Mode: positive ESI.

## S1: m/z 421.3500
89.0598 <100>
195.1226 <59> C8H19O5+
57.0704 <57> C4H9+
71.0858 <52> C5H11+
73.0287 <51> C3H5O2+
421.3443 <50>
217.1584 <42> C15H21O+
133.0863 <39>
191.1792 <38> C14H23+
85.1015 <30> C6H13+
151.0964 <30> C6H15O4+
95.0854 <16> C7H11+
173.1328 <12> C13H17+
149.0232 <12>
115.9637 <12>
107.0857 <10> C8H11+
69.0701 <10> C5H9+
203.1426 <9> C14H19O+
109.1005 <9> C8H13+
348.7495 <9>
72.0890 <8>
255.8345 <8>
What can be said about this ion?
Best ion formula, uncertain: C23H49O6+. This ion alone may not settle the call. (p = 0.57). Retention time: 352 s.

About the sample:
Organism: Homo sapiens
MS platform: Q Exactive
This injection: method: C18 reverse phase, positive ESI, Q Exactive; material: arm skin swab; time: day 1; extract: ethanol-water (9:1)
Tags: SEED, untargeted metabolomics, fecal
